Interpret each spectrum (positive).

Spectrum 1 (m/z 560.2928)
86.101 / 17%; 169.101 / 16% <C13H13+>; 183.153 / 38%; 203.106 / 40% <C13H15O2+>; 211.149 / 20% <C16H19+>; 217.121 / 100%; 218.124 / 15%; 231.100 / 52%; 245.118 / 21% <C15H17O3+>; 316.190 / 19%
-> Ion C24H42N5O10+, likely [M+H]+ of C24H41N5O10; structure open. Likely class: Polypeptides. A better scan would help confirm this. Eluted at 175 s.
Candidates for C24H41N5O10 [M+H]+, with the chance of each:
  CCC(C)C(NC(=O)C(CCC(=O)O)NC(=O)C(N)C(C)O)C(=O)N1CCCC1C(=O)NC(C(=O)O)C(C)O (in silico): 11%
  CC(C)CC(NC(=O)C(CCC(=O)O)NC(=O)C(N)C(C)O)C(=O)N1CCCC1C(=O)NC(C(=O)O)C(C)O (in silico): 7%
  not listed: 82%

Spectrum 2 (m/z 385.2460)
70.071 / 27%; 86.102 / 11%; 110.076 / 22%; 127.091 / 53%; 155.086 / 57% <C12H11+>; 215.142 / 100% <C15H19O+>; 216.145 / 13%; 266.127 / 17%; 272.163 / 27%; 363.180 / 8%
-> Ion C18H33N4O5+, likely [M+H]+ of C18H32N4O5; structure open. A better scan would help confirm this. Eluted at 177 s.

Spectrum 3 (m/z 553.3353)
70.071 / 5%; 147.080 / 17% <C10H11O+>; 183.153 / 14%; 211.147 / 26% <C16H19+>; 227.105 / 5%; 244.132 / 100%; 245.121 / 16%; 310.215 / 4%; 343.199 / 4%; 553.336 / 14% <C26H45N6O7+ (precursor)>
-> [M+H]+ of C26H44N6O7; a weak lead is CC(C)CC(N)C(=O)N1CCCC1C(=O)NC(C(=O)N1CCCC1C(=O)NC(CCC(N)=O)C(=O)O)C(C)C or something close to it. Eluted at 178 s.
Candidates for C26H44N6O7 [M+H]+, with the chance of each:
  CC(C)CC(N)C(=O)N1CCCC1C(=O)NC(C(=O)N1CCCC1C(=O)NC(CCC(N)=O)C(=O)O)C(C)C: 53%
  CCC(C)C(N)C(=O)N1CCCC1C(=O)NC(C(=O)N1CCCC1C(=O)NC(CCC(N)=O)C(=O)O)C(C)C (in silico): 7%
  not listed: 40%

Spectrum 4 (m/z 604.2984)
136.080 / 51%; 169.137 / 47%; 197.132 / 56% <C15H17+>; 227.106 / 77% <C15H15O2+>; 233.132 / 68% <C18H17+>; 261.126 / 100%; 326.173 / 90%; 360.194 / 42%; 489.236 / 83% <C24H33N4O7+>; 604.299 / 74% <C29H42N5O9+ (precursor)>
-> Likely beta-casochemotide-1, CC(C)C(NC(=O)C1CCCN1C(=O)C(N)Cc1ccc(O)cc1)C(=O)NC(CCC(=O)O)C(=O)N1CCCC1C(=O)O or a close isomer (C29H41N5O9, [M+H]+). Likely class: Polypeptides. Eluted at 179 s.
Candidates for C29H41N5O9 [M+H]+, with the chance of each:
  beta-casochemotide-1, CC(C)C(NC(=O)C1CCCN1C(=O)C(N)Cc1ccc(O)cc1)C(=O)NC(CCC(=O)O)C(=O)N1CCCC1C(=O)O: 74%
  not listed: 26%

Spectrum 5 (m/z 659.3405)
217.137 / 22%; 245.117 / 100%; 246.120 / 12%; 268.168 / 11%; 392.183 / 6% <C19H26N3O6+>; 415.236 / 5%; 489.236 / 20%; 490.238 / 6%; 657.322 / 9%; 659.339 / 4% <C32H47N6O9+ (precursor)>
-> Likely CC(NC(=O)C(N)C(C)C)C(=O)N1CCCC1C(=O)NC(Cc1ccccc1)C(=O)N1CCCC1C(=O)NC(CCC(=O)O)C(=O)O or a close isomer (C32H46N6O9, [M+H]+). Likely class: Carboxylic acids and derivatives. Eluted at 191 s.
Candidates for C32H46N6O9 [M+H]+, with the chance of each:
  CC(NC(=O)C(N)C(C)C)C(=O)N1CCCC1C(=O)NC(Cc1ccccc1)C(=O)N1CCCC1C(=O)NC(CCC(=O)O)C(=O)O: 80%
  not listed: 20%

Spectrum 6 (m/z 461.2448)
70.071 / 21%; 110.075 / 22%; 157.101 / 37% <C12H13+>; 183.152 / 13%; 205.103 / 26% <C13H17S+>; 223.157 / 32%; 229.158 / 100%; 251.153 / 21%; 263.141 / 23%; 360.194 / 15%
-> Ion C20H37N4O6S+, likely [M+H]+ of C20H36N4O6S; structure open. Likely class: Carboxylic acids and derivatives. A better scan would help confirm this. Eluted at 192 s.
Candidates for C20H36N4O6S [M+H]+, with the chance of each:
  CCC(C)C(NC(=O)C1CCCN1C(=O)C(CCSC)NC(=O)C(N)C(C)O)C(=O)O (in silico): 10%
  CSCCC(NC(=O)C(N)C(C)O)C(=O)N1CCCC1C(=O)NC(CC(C)C)C(=O)O (in silico): 5%
  not listed: 85%

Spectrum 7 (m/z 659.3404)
70.072 / 5%; 171.117 / 4% <C13H15+>; 217.137 / 22%; 245.117 / 100%; 246.120 / 13%; 268.168 / 11%; 392.184 / 6%; 489.236 / 18%; 490.238 / 6%; 657.323 / 5%
-> Likely CC(NC(=O)C(N)C(C)C)C(=O)N1CCCC1C(=O)NC(Cc1ccccc1)C(=O)N1CCCC1C(=O)NC(CCC(=O)O)C(=O)O or a close isomer (C32H46N6O9, [M+H]+). Likely class: Carboxylic acids and derivatives. Eluted at 192 s.
Candidates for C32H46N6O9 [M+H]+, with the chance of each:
  CC(NC(=O)C(N)C(C)C)C(=O)N1CCCC1C(=O)NC(Cc1ccccc1)C(=O)N1CCCC1C(=O)NC(CCC(=O)O)C(=O)O: 80%
  not listed: 20%

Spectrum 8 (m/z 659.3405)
70.071 / 5%; 171.117 / 5% <C13H15+>; 217.137 / 22%; 245.117 / 100% <C15H17O3+>; 246.120 / 13%; 268.169 / 11% <C18H22NO+>; 387.242 / 4%; 392.184 / 7%; 489.236 / 19%; 490.238 / 6%
-> Likely CC(NC(=O)C(N)C(C)C)C(=O)N1CCCC1C(=O)NC(Cc1ccccc1)C(=O)N1CCCC1C(=O)NC(CCC(=O)O)C(=O)O or a close isomer (C32H46N6O9, [M+H]+). Likely class: Carboxylic acids and derivatives. Eluted at 194 s.
Candidates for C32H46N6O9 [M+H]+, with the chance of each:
  CC(NC(=O)C(N)C(C)C)C(=O)N1CCCC1C(=O)NC(Cc1ccccc1)C(=O)N1CCCC1C(=O)NC(CCC(=O)O)C(=O)O: 80%
  not listed: 20%

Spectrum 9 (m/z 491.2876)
70.071 / 14%; 136.080 / 43%; 137.083 / 4%; 183.153 / 4%; 229.158 / 100% <C16H21O+>; 230.160 / 14%; 235.147 / 17% <C18H19+>; 263.142 / 3%
-> Ion formula probably C25H39N4O6+. A better scan would help confirm this. Eluted at 196 s.

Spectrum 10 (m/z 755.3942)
184.112 / 12% <C13H14N+>; 212.106 / 73% <C14H14NO+>; 229.158 / 100% <C16H21O+>; 230.161 / 13%; 316.152 / 11%; 343.200 / 9%; 440.252 / 94%; 441.254 / 27%; 527.247 / 12%; 755.395 / 15% <C33H55N8O12+ (precursor)>
-> Ion C33H55N8O12+, likely [M+H]+ of C33H54N8O12; structure open. Eluted at 196 s.

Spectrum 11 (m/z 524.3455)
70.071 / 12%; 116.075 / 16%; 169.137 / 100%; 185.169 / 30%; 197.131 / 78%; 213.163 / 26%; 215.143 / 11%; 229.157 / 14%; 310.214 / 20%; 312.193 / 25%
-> Ion C26H46N5O6+, likely [M+H]+ of C26H45N5O6; structure open. Eluted at 201 s.

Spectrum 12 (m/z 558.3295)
70.071 / 7%; 126.059 / 5%; 171.153 / 7%; 195.116 / 5% <C15H15+>; 199.147 / 5% <C15H19+>; 263.142 / 87%; 264.145 / 15%; 360.194 / 100% <C19H26N3O4+>; 361.197 / 23%; 362.199 / 3%
-> Likely CC(C)C(N)C(=O)NC(C(=O)N1CCCC1C(=O)N1CCCC1C(=O)NC(Cc1ccccc1)C(=O)O)C(C)C or a close isomer (C29H43N5O6, [M+H]+). Likely class: Polypeptides. Eluted at 207 s.
Candidates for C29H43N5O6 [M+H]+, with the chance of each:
  CC(C)C(N)C(=O)NC(C(=O)N1CCCC1C(=O)N1CCCC1C(=O)NC(Cc1ccccc1)C(=O)O)C(C)C: 78%
  not listed: 22%

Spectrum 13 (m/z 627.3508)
155.085 / 23% <C12H11+>; 217.136 / 24%; 229.158 / 80%; 245.131 / 19% <C19H17+>; 286.178 / 38%; 383.230 / 100%; 384.234 / 27%; 530.299 / 12% <C27H40N5O6+ (C5H7NO lost)>; 624.035 / 22%; 627.350 / 24% <C32H47N6O7+ (precursor)>
-> [M+H]+ of C32H46N6O7; a weak lead is Isoleucine, L-prolyl-phenylalanyl-prolylglycyl-prolyl-, CCC(C)C(NC(=O)C1CCCN1C(=O)CNC(=O)C1CCCN1C(=O)C(Cc1ccccc1)NC(=O)C1CCCN1)C(=O)O or something close to it. Likely class: Polypeptides. Eluted at 207 s.
Candidates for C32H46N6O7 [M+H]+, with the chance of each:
  Isoleucine, L-prolyl-phenylalanyl-prolylglycyl-prolyl-, CCC(C)C(NC(=O)C1CCCN1C(=O)CNC(=O)C1CCCN1C(=O)C(Cc1ccccc1)NC(=O)C1CCCN1)C(=O)O: 70%
  CC(C)CC(NC(=O)C1CCCN1C(=O)CNC(=O)C1CCCN1C(=O)C(Cc1ccccc1)NC(=O)C1CCCN1)C(=O)O (in silico): 3%
  not listed: 27%

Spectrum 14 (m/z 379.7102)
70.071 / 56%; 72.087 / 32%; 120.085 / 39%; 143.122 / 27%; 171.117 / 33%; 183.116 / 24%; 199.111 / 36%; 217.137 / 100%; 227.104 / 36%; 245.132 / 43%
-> Not annotated. Eluted at 211 s.

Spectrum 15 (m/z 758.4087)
199.111 / 8%; 217.137 / 18%; 227.106 / 24%; 245.130 / 13% <C14H17N2O2+>; 268.168 / 12%; 344.184 / 100%; 345.187 / 18%; 588.304 / 34%; 589.306 / 12%; 758.410 / 11% <C37H56N7O10+ (precursor)>
-> Ion C37H56N7O10+, likely [M+H]+ of C37H55N7O10; structure open. Likely class: Carboxylic acids and derivatives. Eluted at 212 s.
Candidates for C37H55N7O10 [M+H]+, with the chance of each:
  CC(NC(=O)C(N)C(C)C)C(=O)N1CCCC1C(=O)NC(Cc1ccccc1)C(=O)N1CCCC1C(=O)NC(CCC(=O)O)C(=O)NC(C(=O)O)C(C)C (in silico): 22%
  not listed: 78%

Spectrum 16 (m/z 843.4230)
215.145 / 5%; 217.136 / 4%; 229.159 / 6% <C16H21O+>; 244.132 / 5%; 284.130 / 4%; 341.186 / 6%; 532.764 / 4%; 603.355 / 5%; 744.358 / 4%; 843.423 / 100% <C38H60N8NaO12+ (precursor)>
-> Ion C38H60N8NaO12+, likely [M+Na]+ of C38H60N8O12; structure open. Another ion of the same compound would help confirm this. Eluted at 218 s.

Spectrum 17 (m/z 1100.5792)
230.116 / 21%; 337.227 / 17% <C22H29N2O+>; 365.221 / 37%; 594.325 / 100%; 595.326 / 39%; 609.341 / 15%; 838.448 / 34%; 839.445 / 17%; 871.471 / 19%; 1100.578 / 94% <C55H78N11O13+ (precursor)>
-> The ion is C55H78N11O13+. Likely class: Carboxylic acids and derivatives. Eluted at 222 s.

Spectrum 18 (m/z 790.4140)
217.137 / 9%; 229.156 / 49% <C11H21N2O3+>; 233.130 / 12% <C13H17N2O2+>; 245.130 / 11% <C14H17N2O2+>; 261.126 / 17%; 286.179 / 24%; 383.230 / 83%; 384.234 / 13%; 530.296 / 17%; 790.413 / 100% <C41H56N7O9+ (precursor)>
-> Likely CCC(C)C(NC(=O)C1CCCN1C(=O)CNC(=O)C1CCCN1C(=O)C(Cc1ccccc1)NC(=O)C1CCCN1C(=O)C(N)Cc1ccc(O)cc1)C(=O)O or a close isomer (C41H55N7O9, [M+H]+). Eluted at 222 s.
Candidates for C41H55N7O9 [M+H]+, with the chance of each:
  CCC(C)C(NC(=O)C1CCCN1C(=O)CNC(=O)C1CCCN1C(=O)C(Cc1ccccc1)NC(=O)C1CCCN1C(=O)C(N)Cc1ccc(O)cc1)C(=O)O: 72%
  not listed: 28%

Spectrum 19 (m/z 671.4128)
217.136 / 6%; 245.132 / 10% <C19H17+>; 263.141 / 6%; 279.174 / 6% <C20H23O+>; 342.181 / 5% <C19H24N3O3+>; 360.195 / 6%; 376.225 / 20%; 473.277 / 100% <C25H37N4O5+>; 474.280 / 29%; 475.282 / 6%
-> [M+H]+ of C35H54N6O7; a weak lead is CC(C)CC(NC(=O)C(Cc1ccccc1)NC(=O)C1CCCN1C(=O)C1CCCN1C(=O)C(NC(=O)C(N)C(C)C)C(C)C)C(=O)O or something close to it. Likely class: Polypeptides. Eluted at 229 s.
Candidates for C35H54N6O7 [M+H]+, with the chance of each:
  CC(C)CC(NC(=O)C(Cc1ccccc1)NC(=O)C1CCCN1C(=O)C1CCCN1C(=O)C(NC(=O)C(N)C(C)C)C(C)C)C(=O)O: 58%
  CCC(C)C(NC(=O)C(Cc1ccccc1)NC(=O)C1CCCN1C(=O)C1CCCN1C(=O)C(NC(=O)C(N)C(C)C)C(C)C)C(=O)O (in silico): 5%
  not listed: 37%

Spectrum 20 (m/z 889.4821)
217.137 / 9%; 229.158 / 25%; 245.131 / 10%; 263.140 / 11% <C14H19N2O3+>; 286.179 / 11%; 383.231 / 100%; 384.234 / 23%; 627.350 / 38%; 628.353 / 14%; 889.483 / 28% <C46H65N8O10+ (precursor)>
-> [M+H]+ of C46H64N8O10; a weak lead is CCC(C)C(NC(=O)C1CCCN1C(=O)CNC(=O)C1CCCN1C(=O)C(Cc1ccccc1)NC(=O)C1CCCN1C(=O)C(Cc1ccc(O)cc1)NC(=O)C(N)C(C)C)C(=O)O or something close to it. Likely class: Carboxylic acids and derivatives. Eluted at 230 s.
Candidates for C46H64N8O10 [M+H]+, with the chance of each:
  CCC(C)C(NC(=O)C1CCCN1C(=O)CNC(=O)C1CCCN1C(=O)C(Cc1ccccc1)NC(=O)C1CCCN1C(=O)C(Cc1ccc(O)cc1)NC(=O)C(N)C(C)C)C(=O)O: 38%
  not listed: 62%

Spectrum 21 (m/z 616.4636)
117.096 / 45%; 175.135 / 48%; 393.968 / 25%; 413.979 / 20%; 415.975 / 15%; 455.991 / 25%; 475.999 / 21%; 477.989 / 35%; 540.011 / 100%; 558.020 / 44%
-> The ion is C30H66NO11+. A better scan would help confirm this. Some main peaks are unassigned, so the spectrum may be mixed. Eluted at 295 s.

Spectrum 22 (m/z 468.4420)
89.066 / 18%; 123.121 / 8%; 133.090 / 20%; 283.177 / 11%; 311.297 / 67% <C20H39O2+>; 312.306 / 9%; 328.322 / 19% <C20H42NO2+>; 368.355 / 100% <C23H46NO2+>; 369.357 / 29%; 468.442 / 70% <C29H58NO3+ (precursor)>
-> [M+H]+ of C29H57NO3; a weak lead is CCCCCCCCCCCCCCCCCC(=O)OCCN1C(C)(C)CC(O)CC1(C)C or something close to it. Likely class: Fatty Acyls. Eluted at 378 s.
Candidates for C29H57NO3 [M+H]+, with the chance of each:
  CCCCCCCCCCCCCCCCCC(=O)OCCN1C(C)(C)CC(O)CC1(C)C: 59%
  not listed: 41%

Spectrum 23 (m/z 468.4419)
89.064 / 7%; 102.096 / 10%; 133.089 / 8%; 283.175 / 8%; 311.296 / 73% <C20H39O2+>; 312.301 / 9%; 328.321 / 13% <C20H42NO2+>; 368.354 / 100% <C23H46NO2+>; 369.357 / 28%; 468.444 / 67% <C29H58NO3+ (precursor)>
-> [M+H]+ of C29H57NO3; a weak lead is CCCCCCCCCCCCCCCCCC(=O)OCCN1C(C)(C)CC(O)CC1(C)C or something close to it. Likely class: Fatty Acyls. Eluted at 380 s.
Candidates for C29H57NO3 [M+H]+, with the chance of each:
  CCCCCCCCCCCCCCCCCC(=O)OCCN1C(C)(C)CC(O)CC1(C)C: 61%
  not listed: 39%

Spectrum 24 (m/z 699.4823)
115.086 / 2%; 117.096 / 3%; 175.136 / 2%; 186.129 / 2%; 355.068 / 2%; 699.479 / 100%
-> Reads as siloxane background ion. A better scan would help confirm this. Eluted at 444 s.

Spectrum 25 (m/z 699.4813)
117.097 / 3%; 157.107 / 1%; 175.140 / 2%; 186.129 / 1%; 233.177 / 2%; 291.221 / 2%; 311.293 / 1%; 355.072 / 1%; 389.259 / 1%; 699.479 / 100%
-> Reads as siloxane background ion. A better scan would help confirm this. Eluted at 445 s.

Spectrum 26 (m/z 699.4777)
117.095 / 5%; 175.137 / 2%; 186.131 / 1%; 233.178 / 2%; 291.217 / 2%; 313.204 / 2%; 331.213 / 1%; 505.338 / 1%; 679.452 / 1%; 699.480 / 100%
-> Reads as siloxane background ion. A better scan would help confirm this. Eluted at 447 s.

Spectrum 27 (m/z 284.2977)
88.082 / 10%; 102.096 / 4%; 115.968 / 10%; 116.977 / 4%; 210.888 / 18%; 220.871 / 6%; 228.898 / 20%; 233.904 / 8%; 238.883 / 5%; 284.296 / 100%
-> Reads as inorganic or metal-containing ion. Eluted at 448 s.

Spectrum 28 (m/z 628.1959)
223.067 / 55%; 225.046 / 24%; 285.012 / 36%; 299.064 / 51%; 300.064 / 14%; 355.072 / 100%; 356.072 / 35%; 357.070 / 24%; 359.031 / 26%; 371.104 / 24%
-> Reads as siloxane background ion. Eluted at 458 s.

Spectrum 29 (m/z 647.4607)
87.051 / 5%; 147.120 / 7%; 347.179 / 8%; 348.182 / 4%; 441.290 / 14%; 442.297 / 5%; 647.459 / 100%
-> [M+H]+ of C42H63O3P; a weak lead is Irgafos 168, CC(C)(C)c1ccc(OP(Oc2ccc(C(C)(C)C)cc2C(C)(C)C)Oc2ccc(C(C)(C)C)cc2C(C)(C)C)c(C(C)(C)C)c1 or something close to it. Likely class: Benzene and substituted derivatives. Eluted at 463 s.
Candidates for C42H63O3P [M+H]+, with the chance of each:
  Irgafos 168, CC(C)(C)c1ccc(OP(Oc2ccc(C(C)(C)C)cc2C(C)(C)C)Oc2ccc(C(C)(C)C)cc2C(C)(C)C)c(C(C)(C)C)c1: 44%
  tris(3,5-ditert-butylphenyl) phosphite, CC(C)(C)c1cc(OP(Oc2cc(C(C)(C)C)cc(C(C)(C)C)c2)Oc2cc(C(C)(C)C)cc(C(C)(C)C)c2)cc(C(C)(C)C)c1: 5%
  tris(4-butyl-2-tert-butylphenyl) phosphite, CCCCc1ccc(OP(Oc2ccc(CCCC)cc2C(C)(C)C)Oc2ccc(CCCC)cc2C(C)(C)C)c(C(C)(C)C)c1: 5%
  tris(2,5-ditert-butylphenyl) phosphite, CC(C)(C)c1ccc(C(C)(C)C)c(OP(Oc2cc(C(C)(C)C)ccc2C(C)(C)C)Oc2cc(C(C)(C)C)ccc2C(C)(C)C)c1: 4%
  tris(2,6-ditert-butylphenyl) phosphite, CC(C)(C)c1cccc(C(C)(C)C)c1OP(Oc1c(C(C)(C)C)cccc1C(C)(C)C)Oc1c(C(C)(C)C)cccc1C(C)(C)C: 3%
  not listed: 39%

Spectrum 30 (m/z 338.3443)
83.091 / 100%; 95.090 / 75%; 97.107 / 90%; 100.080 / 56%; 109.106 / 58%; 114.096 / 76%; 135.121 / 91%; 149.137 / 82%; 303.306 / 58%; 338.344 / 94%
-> The ion is C22H44NO+. A better scan would help confirm this. Some main peaks are unassigned, so the spectrum may be mixed. Eluted at 484 s.

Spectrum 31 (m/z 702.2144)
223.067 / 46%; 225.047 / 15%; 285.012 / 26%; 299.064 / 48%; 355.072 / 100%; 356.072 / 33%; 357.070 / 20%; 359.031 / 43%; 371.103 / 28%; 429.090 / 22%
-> Reads as siloxane background ion. Eluted at 484 s.

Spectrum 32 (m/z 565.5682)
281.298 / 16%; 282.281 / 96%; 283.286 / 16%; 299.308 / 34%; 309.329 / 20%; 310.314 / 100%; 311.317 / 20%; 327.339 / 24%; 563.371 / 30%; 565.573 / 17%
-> Ion C36H73N2O2+, likely [M+H]+ of C36H72N2O2; structure open. Eluted at 496 s.

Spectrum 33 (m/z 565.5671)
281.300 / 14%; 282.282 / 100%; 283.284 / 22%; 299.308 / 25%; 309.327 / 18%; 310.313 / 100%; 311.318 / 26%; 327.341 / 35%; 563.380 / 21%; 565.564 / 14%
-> Ion formula probably C36H73N2O2+. A better scan would help confirm this. Eluted at 506 s.

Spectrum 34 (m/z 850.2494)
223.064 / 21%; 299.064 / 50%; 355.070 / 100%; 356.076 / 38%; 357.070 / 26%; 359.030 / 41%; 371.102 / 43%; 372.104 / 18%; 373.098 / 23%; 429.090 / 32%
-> Reads as siloxane background ion. Eluted at 540 s.

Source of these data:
Organism or sample type: Staphylococcus aureus
Mass spectrometer: maXis
Preparation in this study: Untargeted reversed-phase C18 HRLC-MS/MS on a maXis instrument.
Study design: Untargeted metabolomics of Staphylococcus aureus grown in cation-adjusted Mueller-Hinton broth (CA-MHB) as part of an antimicrobial resistance metabolomics project.
Sample: medium: CA-MHB; method: RP-C18 untargeted HRLC-MS/MS, maXis
Project: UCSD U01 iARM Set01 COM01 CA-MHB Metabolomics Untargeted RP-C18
